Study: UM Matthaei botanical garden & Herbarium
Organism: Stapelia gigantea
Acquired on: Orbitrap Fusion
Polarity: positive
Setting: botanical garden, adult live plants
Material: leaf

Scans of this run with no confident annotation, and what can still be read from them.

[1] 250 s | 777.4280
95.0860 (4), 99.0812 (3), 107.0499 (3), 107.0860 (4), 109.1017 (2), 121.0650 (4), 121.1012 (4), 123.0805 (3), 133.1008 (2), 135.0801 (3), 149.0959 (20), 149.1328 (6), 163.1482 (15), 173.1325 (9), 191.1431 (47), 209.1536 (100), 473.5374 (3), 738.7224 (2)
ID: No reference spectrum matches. Formula: undetermined. Small ions: 173.1325 C13H17+, 163.1482 C12H19+, 149.1328 C11H17+.

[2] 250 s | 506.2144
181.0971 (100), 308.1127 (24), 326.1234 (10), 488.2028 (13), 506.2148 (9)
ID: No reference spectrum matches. Tentative formulas, best first: C24H32N3O9+, score 0.18. Losses from the precursor: H2O to 488.2028.

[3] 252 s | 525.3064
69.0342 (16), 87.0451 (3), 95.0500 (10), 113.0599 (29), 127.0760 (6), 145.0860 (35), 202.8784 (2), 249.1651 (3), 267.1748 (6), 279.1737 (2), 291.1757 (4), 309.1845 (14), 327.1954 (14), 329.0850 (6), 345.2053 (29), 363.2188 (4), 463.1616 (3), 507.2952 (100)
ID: Tentative composition C28H45O9+.
Fragment ions: 69.0342: C4H5O+ | 95.0500: C6H7O+ | 113.0599: C6H9O2+ | 127.0760: C7H11O2+ | 145.0860: C7H13O3+ | 267.1748: C19H23O+ | 345.2053: C21H29O4+ | 507.2952: C28H43O8+ (H2O lost)

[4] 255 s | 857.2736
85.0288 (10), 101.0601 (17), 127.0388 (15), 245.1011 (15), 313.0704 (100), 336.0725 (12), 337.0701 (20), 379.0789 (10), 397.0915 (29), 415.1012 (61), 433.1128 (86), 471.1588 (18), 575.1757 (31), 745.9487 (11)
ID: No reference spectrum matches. Formula: undetermined. Small ions: 101.0601 C5H9O2+, 85.0288 C4H5O2+.

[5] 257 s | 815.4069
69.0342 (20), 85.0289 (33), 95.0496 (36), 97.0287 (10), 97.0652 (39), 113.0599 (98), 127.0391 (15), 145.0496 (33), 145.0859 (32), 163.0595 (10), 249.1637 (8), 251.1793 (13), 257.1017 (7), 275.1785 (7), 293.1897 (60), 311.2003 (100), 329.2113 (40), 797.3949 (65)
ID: C40H63O17+; most likely C40H62O17 as [M+H]+. No structure assigned.
Fragment ions: 69.0342: C4H5O+ | 85.0289: C4H5O2+ | 95.0496: C6H7O+ | 97.0287: C5H5O2+ | 97.0652: C6H9O+ | 113.0599: C6H9O2+ | 127.0391: C6H7O3+ | 145.0496: C6H9O4+ | 145.0859: C7H13O3+ | 163.0595: C6H11O5+ | 249.1637: C19H21+ | 251.1793: C19H23+ | 257.1017: C12H17O6+ | 275.1785: C21H23+ | 293.1897: C21H25O+ | 311.2003: C21H27O2+ | 329.2113: C21H29O3+ | 797.3949: C40H61O16+ (H2O lost)

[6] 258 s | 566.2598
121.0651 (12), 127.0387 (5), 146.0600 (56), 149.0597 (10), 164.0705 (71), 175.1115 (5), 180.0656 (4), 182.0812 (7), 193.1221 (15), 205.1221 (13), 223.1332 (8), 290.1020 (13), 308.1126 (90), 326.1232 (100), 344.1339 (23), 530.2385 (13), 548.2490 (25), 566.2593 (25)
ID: Tentative composition C28H40NO11+.
Fragment ions: 121.0651: C8H9O+ | 127.0387: C6H7O3+ | 146.0600: C9H8NO+ | 149.0597: C9H9O2+ | 164.0705: C9H10NO2+ | 175.1115: C12H15O+ | 180.0656: C9H10NO3+ | 182.0812: C9H12NO3+ | 193.1221: C12H17O2+ | 205.1221: C13H17O2+ | 223.1332: C13H19O3+ | 290.1020: C15H16NO5+ | 308.1126: C15H18NO6+ | 326.1232: C15H20NO7+ | 344.1339: C15H22NO8+ | 530.2385: C28H36NO9+ (2 H2O lost) | 548.2490: C28H38NO10+ (H2O lost) | 566.2593: C28H40NO11+ precursor

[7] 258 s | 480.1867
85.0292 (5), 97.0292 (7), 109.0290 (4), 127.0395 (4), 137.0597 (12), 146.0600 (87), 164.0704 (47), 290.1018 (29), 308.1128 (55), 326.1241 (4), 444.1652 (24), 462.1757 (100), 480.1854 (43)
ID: C23H30NO10+; most likely C23H29NO10 as [M+H]+. No structure assigned.
Fragment ions: 85.0292: C4H5O2+ | 97.0292: C5H5O2+ | 109.0290: C6H5O2+ | 127.0395: C6H7O3+ | 137.0597: C8H9O2+ | 146.0600: C9H8NO+ | 164.0704: C9H10NO2+ | 290.1018: C15H16NO5+ | 308.1128: C15H18NO6+ | 326.1241: C15H20NO7+ | 444.1652: C23H26NO8+ (2 H2O lost) | 462.1757: C23H28NO9+ (H2O lost) | 480.1854: C23H30NO10+ precursor

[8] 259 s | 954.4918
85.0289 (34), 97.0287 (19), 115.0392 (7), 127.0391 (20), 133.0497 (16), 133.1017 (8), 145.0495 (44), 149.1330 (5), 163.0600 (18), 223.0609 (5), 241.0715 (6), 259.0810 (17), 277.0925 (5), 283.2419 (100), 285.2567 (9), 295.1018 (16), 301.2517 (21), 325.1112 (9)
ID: C44H76NO21+; most likely C44H72O21 as [M+NH4]+. No structure assigned.
Fragment ions: 85.0289: C4H5O2+ | 97.0287: C5H5O2+ | 115.0392: C5H7O3+ | 127.0391: C6H7O3+ | 133.0497: C5H9O4+ | 133.1017: C10H13+ | 145.0495: C6H9O4+ | 149.1330: C11H17+ | 163.0600: C6H11O5+ | 223.0609: C11H11O5+ | 241.0715: C11H13O6+ | 259.0810: C11H15O7+ | 277.0925: C11H17O8+ | 283.2419: C21H31+ | 285.2567: C21H33+ | 295.1018: C11H19O9+ | 301.2517: C21H33O+

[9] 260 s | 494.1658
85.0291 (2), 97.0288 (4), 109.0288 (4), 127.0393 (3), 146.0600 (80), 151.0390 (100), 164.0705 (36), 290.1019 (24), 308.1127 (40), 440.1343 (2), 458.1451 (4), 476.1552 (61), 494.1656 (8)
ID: C23H28NO11+; most likely C23H27NO11 as [M+H]+. No structure assigned.
Fragment ions: 109.0288: C6H5O2+ | 146.0600: C9H8NO+ | 151.0390: C8H7O3+ | 164.0705: C9H10NO2+ | 290.1019: C15H16NO5+ | 308.1127: C15H18NO6+ | 458.1451: C23H24NO9+ (2 H2O lost) | 476.1552: C23H26NO10+ (H2O lost) | 494.1656: C23H28NO11+ precursor

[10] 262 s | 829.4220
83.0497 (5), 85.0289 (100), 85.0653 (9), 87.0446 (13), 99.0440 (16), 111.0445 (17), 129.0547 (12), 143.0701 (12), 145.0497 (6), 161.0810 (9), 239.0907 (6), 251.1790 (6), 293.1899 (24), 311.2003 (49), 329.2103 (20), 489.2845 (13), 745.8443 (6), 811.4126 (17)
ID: C41H65O17+; most likely C41H64O17 as [M+H]+. No structure assigned.
Fragment ions: 83.0497: C5H7O+ | 85.0289: C4H5O2+ | 85.0653: C5H9O+ | 87.0446: C4H7O2+ | 99.0440: C5H7O2+ | 111.0445: C6H7O2+ | 129.0547: C6H9O3+ | 143.0701: C7H11O3+ | 145.0497: C6H9O4+ | 161.0810: C7H13O4+ | 239.0907: C12H15O5+ | 251.1790: C19H23+ | 293.1899: C21H25O+ | 311.2003: C21H27O2+ | 329.2103: C21H29O3+ | 489.2845: C28H41O7+ | 811.4126: C41H63O16+ (H2O lost)

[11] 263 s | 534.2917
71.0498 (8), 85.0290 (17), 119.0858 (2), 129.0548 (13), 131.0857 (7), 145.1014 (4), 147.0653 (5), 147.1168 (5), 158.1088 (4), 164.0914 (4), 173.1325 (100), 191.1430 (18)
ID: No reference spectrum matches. Tentative formulas, best first: C25H44NO11+, score 0.83. Top candidate: [M+NH4]+ of C25H40O11. Under C25H44NO11+: peaks explained: 191.1430 C13H19O+, 173.1325 C13H17+, 147.1168 C11H15+, 147.0653 C6H11O4+, 131.0857 C10H11+, 129.0548 C6H9O3+, 85.0290 C4H5O2+, 71.0498 C4H7O+.

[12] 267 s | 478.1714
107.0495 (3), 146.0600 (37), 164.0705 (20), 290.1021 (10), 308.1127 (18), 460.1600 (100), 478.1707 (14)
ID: Tentative composition C23H28NO10+.
Fragment ions: 146.0600: C9H8NO+ | 164.0705: C9H10NO2+ | 290.1021: C15H16NO5+ | 308.1127: C15H18NO6+ | 460.1600: C23H26NO9+ (H2O lost) | 478.1707: C23H28NO10+ precursor

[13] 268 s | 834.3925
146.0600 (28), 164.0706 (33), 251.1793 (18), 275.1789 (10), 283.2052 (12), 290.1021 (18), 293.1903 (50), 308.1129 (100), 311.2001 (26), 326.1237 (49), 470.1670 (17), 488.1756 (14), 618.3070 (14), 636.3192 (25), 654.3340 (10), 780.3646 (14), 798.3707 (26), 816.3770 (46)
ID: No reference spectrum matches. Formula: undetermined. Losses from the precursor: 2 H2O to 798.3707, 3 H2O to 780.3646.

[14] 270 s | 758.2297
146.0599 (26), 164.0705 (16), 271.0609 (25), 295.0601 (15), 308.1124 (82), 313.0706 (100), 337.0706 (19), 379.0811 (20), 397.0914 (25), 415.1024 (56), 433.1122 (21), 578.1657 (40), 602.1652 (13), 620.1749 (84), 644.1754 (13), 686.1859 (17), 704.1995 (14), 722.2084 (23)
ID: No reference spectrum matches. Tentative formulas, best first: C36H40NO17+, score 0.87. Under C36H40NO17+: assigned ions: 722.2084 C36H36NO15+, 704.1995 C36H34NO14+, 686.1859 C36H32NO13+, 644.1754 C34H30NO12+, 620.1749 C32H30NO12+, 578.1657 C30H28NO11+, 433.1122 C21H21O10+, 415.1024 C21H19O9+, 397.0914 C21H17O8+, 379.0811 C21H15O7+, 337.0706 C19H13O6+, 313.0706 C17H13O6+, 308.1124 C15H18NO6+, 295.0601 C17H11O5+, 271.0609 C15H11O5+, 164.0705 C9H10NO2+, 146.0599 C9H8NO+. Losses from the precursor: 2 H2O to 722.2084, 3 H2O to 704.1995, C6H12O6 to 578.1657.

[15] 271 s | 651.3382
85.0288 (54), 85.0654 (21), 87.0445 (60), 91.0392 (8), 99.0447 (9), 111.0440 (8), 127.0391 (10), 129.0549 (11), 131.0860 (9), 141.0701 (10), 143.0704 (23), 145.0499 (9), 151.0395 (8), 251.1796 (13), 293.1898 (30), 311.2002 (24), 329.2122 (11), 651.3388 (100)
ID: Tentative composition C34H51O12+.
Fragment ions: 85.0288: C4H5O2+ | 85.0654: C5H9O+ | 87.0445: C4H7O2+ | 91.0392: C3H7O3+ | 99.0447: C5H7O2+ | 111.0440: C6H7O2+ | 127.0391: C6H7O3+ | 129.0549: C6H9O3+ | 131.0860: C10H11+ | 141.0701: C11H9+ | 143.0704: C7H11O3+ | 145.0499: C6H9O4+ | 151.0395: C8H7O3+ | 251.1796: C19H23+ | 293.1898: C21H25O+ | 311.2002: C21H27O2+ | 329.2122: C21H29O3+ | 651.3388: C34H51O12+ precursor
